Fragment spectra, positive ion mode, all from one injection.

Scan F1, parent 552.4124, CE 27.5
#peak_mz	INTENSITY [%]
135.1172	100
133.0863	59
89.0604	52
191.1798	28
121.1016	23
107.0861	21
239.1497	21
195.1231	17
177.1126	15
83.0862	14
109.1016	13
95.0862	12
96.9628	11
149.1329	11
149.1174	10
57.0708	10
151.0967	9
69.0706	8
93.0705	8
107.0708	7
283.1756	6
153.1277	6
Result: Ion formula probably C28H58NO9+. Estimated probability 0.64. It comes off at 2093 s.
Fragment ions: 57.0708 C4H9+; 69.0706 C5H9+; 83.0862 C6H11+; 89.0604 C4H9O2+; 93.0705 C7H9+; 95.0862 C7H11+; 107.0708 C4H11O3+; 107.0861 C8H11+; 109.1016 C8H13+; 121.1016 C9H13+; 133.0863 C6H13O3+; 135.1172 C10H15+; 149.1174 C7H17O3+; 149.1329 C11H17+; 151.0967 C6H15O4+; 153.1277 C10H17O+; 177.1126 C8H17O4+; 191.1798 C14H23+; 195.1231 C8H19O5+; 239.1497 C10H23O6+; 283.1756 C12H27O7+

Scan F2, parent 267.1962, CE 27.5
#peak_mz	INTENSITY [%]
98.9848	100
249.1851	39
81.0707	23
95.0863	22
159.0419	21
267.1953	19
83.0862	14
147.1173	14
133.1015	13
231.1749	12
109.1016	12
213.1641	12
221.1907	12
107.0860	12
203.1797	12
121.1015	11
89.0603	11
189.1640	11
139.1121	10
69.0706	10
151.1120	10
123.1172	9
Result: Ion formula C16H27O3+; adduct and structure open. Estimated probability 0.96. It comes off at 2086 s.
Fragment ions: 69.0706 C5H9+ (C11H18O3 lost); 81.0707 C6H9+ (C10H18O3 lost); 83.0862 C6H11+ (C10H16O3 lost); 95.0863 C7H11+ (C9H16O3 lost); 107.0860 C8H11+ (C8H16O3 lost); 109.1016 C8H13+ (C8H14O3 lost); 121.1015 C9H13+ (C7H14O3 lost); 123.1172 C9H15+ (C7H12O3 lost); 133.1015 C10H13+ (C6H14O3 lost); 139.1121 C9H15O+ (C7H12O2 lost); 147.1173 C11H15+ (C5H12O3 lost); 151.1120 C10H15O+ (C6H12O2 lost); 189.1640 C14H21+ (C2H6O3 lost); 203.1797 C15H23+ (CH2O2 + H2O lost); 213.1641 C16H21+ (3 H2O lost); 221.1907 C15H25O+ (CH2O2 lost); 231.1749 C16H23O+ (2 H2O lost); 249.1851 C16H25O2+ (H2O lost); 267.1953 precursor

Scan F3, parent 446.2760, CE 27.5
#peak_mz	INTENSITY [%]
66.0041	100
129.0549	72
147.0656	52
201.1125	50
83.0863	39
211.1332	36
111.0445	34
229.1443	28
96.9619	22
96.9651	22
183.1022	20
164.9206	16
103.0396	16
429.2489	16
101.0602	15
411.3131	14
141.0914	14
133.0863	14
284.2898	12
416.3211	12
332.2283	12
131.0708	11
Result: C22H40NO8+; most likely C22H36O8 as [M+NH4]+. No structure assigned. Estimated probability 0.76. It comes off at 2086 s.
Fragment ions: 83.0863 C6H11+; 101.0602 C5H9O2+; 103.0396 C4H7O3+; 111.0445 C6H7O2+; 129.0549 C6H9O3+; 131.0708 C6H11O3+; 133.0863 C6H13O3+; 141.0914 C8H13O2+; 147.0656 C6H11O4+; 183.1022 C10H15O3+; 201.1125 C10H17O4+; 211.1332 C12H19O3+; 229.1443 C12H21O4+; 429.2489 C22H37O8+ (NH3 lost)
Ranked candidates for C22H36O8 [M+NH4]+: 0.10 O=C1CCCCC(=O)OCCCCOC(=O)CCCCC(=O)OCCCCCCO1 (in silico); 0.06 CC1(C)COC(=O)CCCCC(=O)OCC(C)(C)COC(=O)CCCCC(=O)OC1; 0.84 none of these

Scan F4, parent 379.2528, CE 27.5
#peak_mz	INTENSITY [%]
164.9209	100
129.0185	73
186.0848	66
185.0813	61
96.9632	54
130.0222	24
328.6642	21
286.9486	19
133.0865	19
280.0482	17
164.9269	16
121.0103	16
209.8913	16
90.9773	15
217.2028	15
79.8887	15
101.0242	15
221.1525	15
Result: Ion formula C18H36NO7+; adduct and structure open. What was isolated is the M+1 isotope of that ion. It comes off at 2090 s.

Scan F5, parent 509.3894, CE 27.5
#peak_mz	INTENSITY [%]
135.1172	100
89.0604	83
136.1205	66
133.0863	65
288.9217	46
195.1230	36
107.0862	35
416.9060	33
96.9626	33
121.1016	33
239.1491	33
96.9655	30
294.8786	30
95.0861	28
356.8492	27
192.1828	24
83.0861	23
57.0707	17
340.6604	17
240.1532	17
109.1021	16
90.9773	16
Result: C26H54NO8+; most likely C26H50O8 as [M+NH4]+. No structure assigned. What was isolated is the M+1 isotope of that ion. Estimated probability 0.72. It comes off at 2091 s.

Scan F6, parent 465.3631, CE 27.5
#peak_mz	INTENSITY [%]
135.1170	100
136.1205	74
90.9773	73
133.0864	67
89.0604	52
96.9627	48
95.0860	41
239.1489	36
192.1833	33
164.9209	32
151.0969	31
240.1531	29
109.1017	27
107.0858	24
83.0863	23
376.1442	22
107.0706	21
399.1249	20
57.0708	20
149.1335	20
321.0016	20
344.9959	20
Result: Low-mass fragments fit 151.0969 C6H15O4+, 149.1335 C11H17+, 135.1170 C10H15+, 133.0864 C6H13O3+, 109.1017 C8H13+, 107.0858 C8H11+, 107.0706 C4H11O3+, 95.0860 C7H11+, 89.0604 C4H9O2+, 83.0863 C6H11+. Possible markers: 133.0864 (polyethylene glycol unit), 89.0604 (polyethylene glycol unit). No confident formula. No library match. It comes off at 2089 s.

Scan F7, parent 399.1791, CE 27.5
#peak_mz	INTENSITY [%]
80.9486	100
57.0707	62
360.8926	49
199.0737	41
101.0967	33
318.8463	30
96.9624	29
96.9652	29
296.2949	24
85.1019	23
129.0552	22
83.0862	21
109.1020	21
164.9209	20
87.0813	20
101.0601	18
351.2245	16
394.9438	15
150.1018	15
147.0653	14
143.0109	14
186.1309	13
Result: Ion formula C18H32KO7+; adduct and structure open. Another ion of the same compound would help confirm this. Some main peaks are unassigned, so the spectrum may be mixed. It comes off at 2091 s.

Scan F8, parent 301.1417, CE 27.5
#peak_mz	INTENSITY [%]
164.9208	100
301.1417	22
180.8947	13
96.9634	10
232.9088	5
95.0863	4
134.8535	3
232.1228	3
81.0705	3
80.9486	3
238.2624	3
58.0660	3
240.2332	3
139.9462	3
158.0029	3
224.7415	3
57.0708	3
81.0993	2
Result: Ion formula C16H22NaO4+; adduct and structure open. Another ion of the same compound would help confirm this. Some main peaks are unassigned, so the spectrum may be mixed. The spectrum may be mixed. It comes off at 2088 s.

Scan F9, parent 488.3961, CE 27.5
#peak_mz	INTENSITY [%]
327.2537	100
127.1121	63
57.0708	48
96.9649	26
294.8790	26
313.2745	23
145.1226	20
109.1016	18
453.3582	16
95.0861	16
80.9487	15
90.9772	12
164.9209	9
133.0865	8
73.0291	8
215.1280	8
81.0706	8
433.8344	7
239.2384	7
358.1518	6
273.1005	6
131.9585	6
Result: Ion formula probably C27H54NO6+. It comes off at 2086 s.
Fragment ions: 57.0708 C4H9+; 73.0291 C3H5O2+; 81.0706 C6H9+; 95.0861 C7H11+; 109.1016 C8H13+; 127.1121 C8H15O+; 145.1226 C8H17O2+; 215.1280 C11H19O4+; 239.2384 C16H31O+; 313.2745 C19H37O3+ (C8H17NO3 lost); 327.2537 C19H35O4+ (C8H19NO2 lost); 453.3582 C27H49O5+ (H2O + NH3 lost)

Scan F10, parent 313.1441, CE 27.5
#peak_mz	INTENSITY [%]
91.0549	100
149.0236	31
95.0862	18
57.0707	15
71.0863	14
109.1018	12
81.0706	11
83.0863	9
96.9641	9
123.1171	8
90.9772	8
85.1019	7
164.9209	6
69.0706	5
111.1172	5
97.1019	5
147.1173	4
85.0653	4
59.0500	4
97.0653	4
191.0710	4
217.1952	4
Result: [M+H]+ of C19H20O4; probably Benzyl butyl phthalate, CCCCOC(=O)c1ccccc1C(=O)OCc1ccccc1 or a near isomer. Class: Benzene and substituted derivatives. Estimated probability 0.89. The spectrum may be mixed. It comes off at 2095 s.
Fragment ions: 57.0707 C4H9+; 59.0500 C3H7O+; 69.0706 C5H9+; 71.0863 C5H11+; 81.0706 C6H9+; 83.0863 C6H11+; 85.0653 C5H9O+; 85.1019 C6H13+; 91.0549 C7H7+; 95.0862 C7H11+; 97.0653 C6H9O+; 97.1019 C7H13+; 109.1018 C8H13+; 111.1172 C8H15+; 123.1171 C9H15+ (C10H6O4 lost); 147.1173 C11H15+ (C8H6O4 lost); 149.0236 C8H5O3+ (C11H16O lost); 191.0710 C11H11O3+ (C8H10O lost)
Ranked candidates for C19H20O4 [M+H]+: 0.48 Benzyl butyl phthalate, CCCCOC(=O)c1ccccc1C(=O)OCc1ccccc1; 0.52 none of these

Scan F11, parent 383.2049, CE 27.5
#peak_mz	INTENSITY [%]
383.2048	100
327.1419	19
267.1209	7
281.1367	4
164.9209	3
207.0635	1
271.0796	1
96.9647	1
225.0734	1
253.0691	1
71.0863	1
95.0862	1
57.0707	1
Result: Likely Tributyl citrate, CCCCOC(=O)CC(O)(CC(=O)OCCCC)C(=O)OCCCC (C18H32O7, [M+Na]+). Class: Carboxylic acids and derivatives. Estimated probability 0.89. It comes off at 2090 s.
Fragment ions: 207.0635 C9H12NaO4+ (C9H20O3 lost); 225.0734 C9H14NaO5+ (C9H18O2 lost); 267.1209 C12H20NaO5+ (C6H12O2 lost); 271.0796 C10H16NaO7+ (C8H16 lost); 281.1367 C13H22NaO5+ (C5H10O2 lost); 327.1419 C14H24NaO7+ (C4H8 lost); 383.2048 precursor
Ranked candidates for C18H32O7 [M+Na]+: 0.89 Tributyl citrate, CCCCOC(=O)CC(O)(CC(=O)OCCCC)C(=O)OCCCC; 0.06 tris(2-methylpropyl) 2-hydroxypropane-1,2,3-tricarboxylate, CC(C)COC(=O)CC(O)(CC(=O)OCC(C)C)C(=O)OCC(C)C; 0.05 none of these

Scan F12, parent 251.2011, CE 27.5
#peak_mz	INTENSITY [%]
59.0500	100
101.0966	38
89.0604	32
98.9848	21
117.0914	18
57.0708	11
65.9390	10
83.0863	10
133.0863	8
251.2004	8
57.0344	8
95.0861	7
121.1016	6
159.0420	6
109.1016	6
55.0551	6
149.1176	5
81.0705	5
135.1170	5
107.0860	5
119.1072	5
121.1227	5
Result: C16H27O2+; most likely C16H26O2 as [M+H]+. No structure assigned. Estimated probability 0.78. The spectrum may be mixed. It comes off at 2087 s.
Fragment ions: 55.0551 C4H7+ (C12H20O2 lost); 57.0344 C3H5O+ (C13H22O lost); 57.0708 C4H9+ (C12H18O2 lost); 59.0500 C3H7O+ (C13H20O lost); 81.0705 C6H9+ (C10H18O2 lost); 83.0863 C6H11+ (C10H16O2 lost); 95.0861 C7H11+ (C9H16O2 lost); 101.0966 C6H13O+ (C10H14O lost); 107.0860 C8H11+ (C8H16O2 lost); 109.1016 C8H13+ (C8H14O2 lost); 117.0914 C6H13O2+ (C10H14 lost); 119.1072 C6H15O2+ (C10H12 lost); 121.1016 C9H13+ (C7H14O2 lost); 135.1170 C10H15+ (C6H12O2 lost); 251.2004 precursor

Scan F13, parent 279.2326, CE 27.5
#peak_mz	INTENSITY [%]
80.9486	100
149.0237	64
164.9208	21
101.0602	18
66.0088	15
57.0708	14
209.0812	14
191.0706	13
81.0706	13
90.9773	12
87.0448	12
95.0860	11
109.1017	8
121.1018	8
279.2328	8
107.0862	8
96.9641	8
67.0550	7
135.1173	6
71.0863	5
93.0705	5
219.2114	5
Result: Ion formula probably C18H31O2+. Some main peaks are unassigned, so the spectrum may be mixed. The spectrum may be mixed. It comes off at 2092 s.

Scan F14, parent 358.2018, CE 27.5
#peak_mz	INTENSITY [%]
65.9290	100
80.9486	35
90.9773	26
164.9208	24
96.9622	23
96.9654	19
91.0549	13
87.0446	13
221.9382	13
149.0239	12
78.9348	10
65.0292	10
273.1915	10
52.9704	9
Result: Ion formula probably C21H28NO4+. This scan alone may not settle the call. Some main peaks are unassigned, so the spectrum may be mixed. The spectrum may be mixed. It comes off at 2089 s.

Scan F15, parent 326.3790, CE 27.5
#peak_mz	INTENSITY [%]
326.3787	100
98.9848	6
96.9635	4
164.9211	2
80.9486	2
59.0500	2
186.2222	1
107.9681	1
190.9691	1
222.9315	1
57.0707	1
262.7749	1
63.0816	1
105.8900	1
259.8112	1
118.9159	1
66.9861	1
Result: Ion formula probably C22H48N+. It comes off at 2091 s.

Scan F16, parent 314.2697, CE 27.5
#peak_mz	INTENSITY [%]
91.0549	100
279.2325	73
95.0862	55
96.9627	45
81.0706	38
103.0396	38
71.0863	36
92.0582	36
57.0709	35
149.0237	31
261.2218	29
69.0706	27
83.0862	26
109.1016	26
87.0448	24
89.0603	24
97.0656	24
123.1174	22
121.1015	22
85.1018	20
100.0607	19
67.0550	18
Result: A weak lead: FA 18:2;O, C18H32O3, [M+NH4]+. Estimated probability 0.53. The spectrum may be mixed. It comes off at 2086 s.
Fragment ions: 57.0709 C4H9+; 67.0550 C5H7+; 69.0706 C5H9+; 71.0863 C5H11+; 81.0706 C6H9+; 83.0862 C6H11+; 85.1018 C6H13+; 87.0448 C4H7O2+; 91.0549 C7H7+; 95.0862 C7H11+; 97.0656 C6H9O+; 103.0396 C4H7O3+; 109.1016 C8H13+; 121.1015 C9H13+ (C9H23NO3 lost); 123.1174 C9H15+ (C9H21NO3 lost); 261.2218 C18H29O+ (2 H2O + NH3 lost); 279.2325 C18H31O2+ (H2O + NH3 lost)

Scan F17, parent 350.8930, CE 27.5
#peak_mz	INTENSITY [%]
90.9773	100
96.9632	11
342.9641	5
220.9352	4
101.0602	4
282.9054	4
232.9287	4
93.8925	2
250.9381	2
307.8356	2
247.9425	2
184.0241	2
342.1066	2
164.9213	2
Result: Likely inorganic or metal-containing ion. Estimated probability 0.80. It comes off at 2093 s.

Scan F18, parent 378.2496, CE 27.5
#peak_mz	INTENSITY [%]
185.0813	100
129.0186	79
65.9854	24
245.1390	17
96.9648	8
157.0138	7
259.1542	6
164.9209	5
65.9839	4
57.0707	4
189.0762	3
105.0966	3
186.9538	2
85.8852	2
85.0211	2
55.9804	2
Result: Likely Tributyl citrate, CCCCOC(=O)CC(O)(CC(=O)OCCCC)C(=O)OCCCC (C18H32O7, [M+NH4]+). Class: Carboxylic acids and derivatives. Estimated probability 0.72. It comes off at 2085 s.
Fragment ions: 129.0186 C5H5O4+; 157.0138 C6H5O5+; 185.0813 C9H13O4+ (C9H23NO3 lost); 245.1390 C12H21O5+ (C6H15NO2 lost); 259.1542 C13H23O5+ (C5H13NO2 lost)
Ranked candidates for C18H32O7 [M+NH4]+: 0.72 Tributyl citrate, CCCCOC(=O)CC(O)(CC(=O)OCCCC)C(=O)OCCCC; 0.05 tris(2-methylpropyl) 2-hydroxypropane-1,2,3-tricarboxylate, CC(C)COC(=O)CC(O)(CC(=O)OCC(C)C)C(=O)OCC(C)C; 0.03 dibutyl 2-(1-butylperoxyethenyl)-2-hydroxybutanedioate, C=C(OOCCCC)C(O)(CC(=O)OCCCC)C(=O)OCCCC; 0.20 none of these

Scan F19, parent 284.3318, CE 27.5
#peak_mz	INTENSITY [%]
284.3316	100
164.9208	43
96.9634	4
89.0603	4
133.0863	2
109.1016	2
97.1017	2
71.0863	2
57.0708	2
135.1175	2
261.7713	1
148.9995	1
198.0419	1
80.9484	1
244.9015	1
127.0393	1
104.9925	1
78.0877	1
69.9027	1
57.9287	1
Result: No confident formula. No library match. The spectrum may be mixed. It comes off at 2095 s.

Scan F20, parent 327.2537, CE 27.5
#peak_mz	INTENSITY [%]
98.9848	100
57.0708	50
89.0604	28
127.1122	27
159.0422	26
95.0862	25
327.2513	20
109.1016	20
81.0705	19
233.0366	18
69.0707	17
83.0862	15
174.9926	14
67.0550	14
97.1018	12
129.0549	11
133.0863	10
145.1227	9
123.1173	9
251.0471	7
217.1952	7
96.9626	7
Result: Ion formula probably C19H35O4+. Possibly formed in the source. Estimated probability 0.90. The spectrum may be mixed. It comes off at 2091 s.
Fragment ions: 57.0708 C4H9+; 67.0550 C5H7+; 69.0707 C5H9+; 81.0705 C6H9+; 83.0862 C6H11+; 95.0862 C7H11+; 97.1018 C7H13+; 109.1016 C8H13+; 123.1173 C9H15+; 127.1122 C8H15O+; 129.0549 C6H9O3+ (C13H26O lost); 145.1227 C8H17O2+ (C11H18O2 lost); 217.1952 C16H25+ (C3H10O4 lost); 327.2513 precursor

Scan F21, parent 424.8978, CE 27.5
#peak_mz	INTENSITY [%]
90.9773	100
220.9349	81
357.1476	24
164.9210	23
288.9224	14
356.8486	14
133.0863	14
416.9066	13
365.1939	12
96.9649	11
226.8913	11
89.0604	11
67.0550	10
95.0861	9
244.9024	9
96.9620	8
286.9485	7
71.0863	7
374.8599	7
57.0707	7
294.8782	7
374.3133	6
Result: Likely inorganic or metal-containing ion. This scan alone may not settle the call. Estimated probability 0.78. The spectrum may be mixed. It comes off at 2095 s.

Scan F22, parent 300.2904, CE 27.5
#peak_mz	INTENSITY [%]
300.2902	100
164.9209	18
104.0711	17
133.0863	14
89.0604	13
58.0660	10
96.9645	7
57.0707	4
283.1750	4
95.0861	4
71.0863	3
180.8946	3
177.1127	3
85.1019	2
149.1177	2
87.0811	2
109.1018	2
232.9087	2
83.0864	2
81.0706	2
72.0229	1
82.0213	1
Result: Ion formula C18H38NO2+; adduct and structure open. Estimated probability 0.99. The spectrum may be mixed. It comes off at 2089 s.
Fragment ions: 57.0707 C4H9+; 58.0660 C3H8N+; 71.0863 C5H11+; 81.0706 C6H9+; 83.0864 C6H11+; 85.1019 C6H13+; 87.0811 C5H11O+; 95.0861 C7H11+; 104.0711 C4H10NO2+ (C14H28 lost); 109.1018 C8H13+ (C10H25NO2 lost); 300.2902 precursor

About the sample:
Species: Homo sapiens
Mass spectrometer: Thermo Q Exactive Orbitrap
Preparation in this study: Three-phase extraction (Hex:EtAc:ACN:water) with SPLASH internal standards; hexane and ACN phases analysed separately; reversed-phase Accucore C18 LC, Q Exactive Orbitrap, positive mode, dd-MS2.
This injection: extract: acetonitrile phase (polar lipids); clinical group: healthy; material: adipose tissue; extraction phase: ACN; sample source: Gluteal WAT
Project: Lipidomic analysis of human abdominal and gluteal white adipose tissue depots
